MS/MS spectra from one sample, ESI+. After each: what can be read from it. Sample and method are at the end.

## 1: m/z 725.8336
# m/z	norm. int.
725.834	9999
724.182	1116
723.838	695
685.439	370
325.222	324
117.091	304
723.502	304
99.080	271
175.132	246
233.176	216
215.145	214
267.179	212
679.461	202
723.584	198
Fragments with one fitting formula: 117.091 C6H13O2+, 99.080 C6H11O+. Retention time: 649 s.

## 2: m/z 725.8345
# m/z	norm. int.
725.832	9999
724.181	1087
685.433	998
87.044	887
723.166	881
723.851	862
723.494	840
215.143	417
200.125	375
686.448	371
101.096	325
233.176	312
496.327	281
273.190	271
Fragments with one fitting formula: 101.096 C6H13O+, 87.044 C4H7O2+. Retention time: 646 s.

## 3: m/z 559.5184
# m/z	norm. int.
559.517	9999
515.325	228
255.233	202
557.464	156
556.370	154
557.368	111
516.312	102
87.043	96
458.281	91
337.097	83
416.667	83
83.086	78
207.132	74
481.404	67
The ion is C34H68N2NaO2+. Another ion of the same compound would help confirm this. Retention time: 625 s.

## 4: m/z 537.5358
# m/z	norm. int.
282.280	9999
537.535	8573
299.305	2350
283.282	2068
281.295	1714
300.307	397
The ion is C34H69N2O2+. Retention time: 628 s.

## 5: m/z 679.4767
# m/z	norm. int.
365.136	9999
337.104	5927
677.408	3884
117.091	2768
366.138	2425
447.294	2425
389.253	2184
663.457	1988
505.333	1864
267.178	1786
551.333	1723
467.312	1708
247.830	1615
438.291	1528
Fragments with one fitting formula: 117.091 C6H13O2+. Retention time: 620 s.

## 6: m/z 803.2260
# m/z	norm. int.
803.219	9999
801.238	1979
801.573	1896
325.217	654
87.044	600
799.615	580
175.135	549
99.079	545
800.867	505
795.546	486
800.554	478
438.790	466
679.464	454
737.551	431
Fragments with one fitting formula: 87.044 C4H7O2+. Retention time: 623 s.

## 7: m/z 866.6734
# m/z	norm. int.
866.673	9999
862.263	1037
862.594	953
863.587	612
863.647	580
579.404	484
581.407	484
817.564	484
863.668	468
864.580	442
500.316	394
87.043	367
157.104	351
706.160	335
Tentative composition C48H93NNaO10+. Another ion of the same compound would help confirm this. Retention time: 638 s.

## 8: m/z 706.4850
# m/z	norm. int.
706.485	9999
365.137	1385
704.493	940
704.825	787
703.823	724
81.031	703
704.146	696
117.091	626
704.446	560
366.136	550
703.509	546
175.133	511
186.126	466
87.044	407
Fragments with one fitting formula: 117.091 C6H13O2+, 87.044 C4H7O2+. Retention time: 629 s.

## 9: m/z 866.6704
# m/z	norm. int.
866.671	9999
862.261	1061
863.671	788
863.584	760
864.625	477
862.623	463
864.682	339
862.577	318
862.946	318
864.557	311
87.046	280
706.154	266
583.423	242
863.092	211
Tentative composition C48H93NNaO10+. Another ion of the same compound would help confirm this. Retention time: 637 s.

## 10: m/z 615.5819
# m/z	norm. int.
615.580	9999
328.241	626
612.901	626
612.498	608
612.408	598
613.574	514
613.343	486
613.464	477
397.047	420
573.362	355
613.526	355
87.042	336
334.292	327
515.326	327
Tentative composition C38H76N2NaO2+. Another ion of the same compound would help confirm this. Retention time: 648 s.

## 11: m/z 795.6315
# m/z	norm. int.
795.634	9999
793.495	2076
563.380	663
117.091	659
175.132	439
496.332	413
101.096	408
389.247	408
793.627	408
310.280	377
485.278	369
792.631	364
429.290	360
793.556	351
Fragments with one fitting formula: 117.091 C6H13O2+, 101.096 C6H13O+. Retention time: 637 s.

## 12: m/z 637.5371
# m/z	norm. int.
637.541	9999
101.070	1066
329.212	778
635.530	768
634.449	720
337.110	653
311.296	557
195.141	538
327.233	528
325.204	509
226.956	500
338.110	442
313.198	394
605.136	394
Likely inorganic or metal-containing ion. This scan alone may not settle the call. Retention time: 644 s.

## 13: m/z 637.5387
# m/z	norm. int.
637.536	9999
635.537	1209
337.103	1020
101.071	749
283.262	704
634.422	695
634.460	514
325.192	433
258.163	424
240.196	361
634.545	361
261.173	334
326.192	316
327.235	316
Likely inorganic or metal-containing ion. This scan alone may not settle the call. Retention time: 647 s.

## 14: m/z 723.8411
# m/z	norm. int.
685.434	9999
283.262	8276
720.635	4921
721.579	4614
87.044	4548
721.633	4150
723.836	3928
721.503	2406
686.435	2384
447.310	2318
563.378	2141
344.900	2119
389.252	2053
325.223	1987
Fragments with one fitting formula: 87.044 C4H7O2+. Retention time: 645 s.

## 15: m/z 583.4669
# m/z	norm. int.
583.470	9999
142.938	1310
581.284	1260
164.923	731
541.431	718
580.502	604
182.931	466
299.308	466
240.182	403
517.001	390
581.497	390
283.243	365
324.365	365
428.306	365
Tentative composition C36H64NaO4+. This scan alone may not settle the call. Retention time: 648 s.

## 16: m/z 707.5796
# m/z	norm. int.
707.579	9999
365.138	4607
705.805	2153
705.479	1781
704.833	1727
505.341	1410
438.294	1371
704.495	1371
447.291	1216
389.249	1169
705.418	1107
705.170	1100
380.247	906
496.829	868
Unknown. Retention time: 643 s.

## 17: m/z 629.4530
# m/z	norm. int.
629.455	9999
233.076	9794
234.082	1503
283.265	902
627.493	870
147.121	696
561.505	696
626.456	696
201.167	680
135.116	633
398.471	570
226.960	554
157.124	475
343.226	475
Tentative composition C37H61N2O6+. This scan alone may not settle the call. Retention time: 646 s.
Fragment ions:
629.455 = C37H61N2O6+ precursor
343.226 = C22H31O3+
233.076 = C8H13N2O6+
135.116 = C10H15+

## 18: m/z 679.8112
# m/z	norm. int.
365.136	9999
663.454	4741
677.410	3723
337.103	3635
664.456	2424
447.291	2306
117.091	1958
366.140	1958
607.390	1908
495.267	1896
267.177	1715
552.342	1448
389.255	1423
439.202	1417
Fragments with one fitting formula: 117.091 C6H13O2+. Retention time: 619 s.

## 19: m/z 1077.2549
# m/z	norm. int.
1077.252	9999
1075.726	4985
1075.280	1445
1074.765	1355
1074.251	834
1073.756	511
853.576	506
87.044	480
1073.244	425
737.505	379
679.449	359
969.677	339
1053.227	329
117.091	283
Fragments with one fitting formula: 117.091 C6H13O2+, 87.044 C4H7O2+. Retention time: 649 s.

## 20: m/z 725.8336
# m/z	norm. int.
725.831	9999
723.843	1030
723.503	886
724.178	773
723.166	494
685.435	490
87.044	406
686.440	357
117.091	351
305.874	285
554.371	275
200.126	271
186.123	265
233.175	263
Fragments with one fitting formula: 117.091 C6H13O2+, 87.044 C4H7O2+. Retention time: 647 s.

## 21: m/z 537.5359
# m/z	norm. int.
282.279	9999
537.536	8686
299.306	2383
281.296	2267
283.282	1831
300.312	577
[M+H]+ of C34H68N2O2; a weak lead is N-[2-(hexadecanoylamino)ethyl]hexadecanamide, CCCCCCCCCCCCCCCC(=O)NCCNC(=O)CCCCCCCCCCCCCCC or something close to it. Likely class: Fatty Acyls. Retention time: 627 s.
Ranked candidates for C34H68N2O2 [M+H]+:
N-[2-(hexadecanoylamino)ethyl]hexadecanamide, CCCCCCCCCCCCCCCC(=O)NCCNC(=O)CCCCCCCCCCCCCCC: 0.68
none of these: 0.32
Fragment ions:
537.536 = C34H69N2O2+ precursor
299.306 = C18H39N2O+
282.279 = C18H36NO+
281.296 = C18H37N2+

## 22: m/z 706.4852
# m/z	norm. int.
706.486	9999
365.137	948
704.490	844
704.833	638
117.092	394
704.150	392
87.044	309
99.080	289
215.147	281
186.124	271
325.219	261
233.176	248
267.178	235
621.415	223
Fragments with one fitting formula: 99.080 C6H11O+, 87.044 C4H7O2+. Retention time: 631 s.

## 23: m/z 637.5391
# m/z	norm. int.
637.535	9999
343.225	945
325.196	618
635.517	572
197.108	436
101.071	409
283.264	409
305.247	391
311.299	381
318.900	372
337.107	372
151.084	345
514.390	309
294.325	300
Likely inorganic or metal-containing ion. This scan alone may not settle the call. Retention time: 646 s.

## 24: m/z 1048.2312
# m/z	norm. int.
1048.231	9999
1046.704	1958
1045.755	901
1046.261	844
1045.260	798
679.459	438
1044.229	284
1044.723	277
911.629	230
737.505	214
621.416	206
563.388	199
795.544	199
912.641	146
No confident match or formula. Retention time: 633 s.

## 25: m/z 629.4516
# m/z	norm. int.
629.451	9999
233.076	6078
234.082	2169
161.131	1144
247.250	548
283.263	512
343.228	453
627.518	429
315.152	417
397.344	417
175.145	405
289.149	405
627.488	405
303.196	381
Tentative composition C37H61N2O6+. This scan alone may not settle the call. Retention time: 645 s.
Fragment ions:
629.451 = C37H61N2O6+ precursor
303.196 = C19H27O3+
283.263 = C18H35O2+
233.076 = C8H13N2O6+
175.145 = C8H19N2O2+

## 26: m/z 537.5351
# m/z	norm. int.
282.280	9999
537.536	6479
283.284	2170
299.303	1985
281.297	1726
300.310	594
[M+H]+ of C34H68N2O2; a weak lead is N-[2-(hexadecanoylamino)ethyl]hexadecanamide, CCCCCCCCCCCCCCCC(=O)NCCNC(=O)CCCCCCCCCCCCCCC or something close to it. This scan alone may not settle the call. Retention time: 625 s.
Ranked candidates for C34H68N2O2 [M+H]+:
N-[2-(hexadecanoylamino)ethyl]hexadecanamide, CCCCCCCCCCCCCCCC(=O)NCCNC(=O)CCCCCCCCCCCCCCC: 0.70
none of these: 0.30
Fragment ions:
537.536 = C34H69N2O2+ precursor
282.280 = C18H36NO+

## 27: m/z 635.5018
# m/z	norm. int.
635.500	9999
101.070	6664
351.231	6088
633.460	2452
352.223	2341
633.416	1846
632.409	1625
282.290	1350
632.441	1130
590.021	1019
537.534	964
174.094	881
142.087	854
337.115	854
Fragments with one fitting formula: 101.070 C4H9N2O+. Retention time: 627 s.

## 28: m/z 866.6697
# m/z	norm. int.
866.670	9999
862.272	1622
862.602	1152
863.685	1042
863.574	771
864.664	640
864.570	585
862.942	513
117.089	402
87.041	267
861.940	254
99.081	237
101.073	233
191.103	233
Tentative composition C48H93NNaO10+. Another ion of the same compound would help confirm this. Retention time: 636 s.

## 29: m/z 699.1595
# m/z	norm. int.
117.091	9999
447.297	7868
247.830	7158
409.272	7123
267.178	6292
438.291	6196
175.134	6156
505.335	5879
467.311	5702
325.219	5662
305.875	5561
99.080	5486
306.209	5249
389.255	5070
Fragments with one fitting formula: 117.091 C6H13O2+, 99.080 C6H11O+. Retention time: 635 s.

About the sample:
Organism: Homo sapiens
MS platform: maXis
Study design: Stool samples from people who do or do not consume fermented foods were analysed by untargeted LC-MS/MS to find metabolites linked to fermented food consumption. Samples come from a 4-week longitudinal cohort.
Material: feces
Project: Danone fermentation study
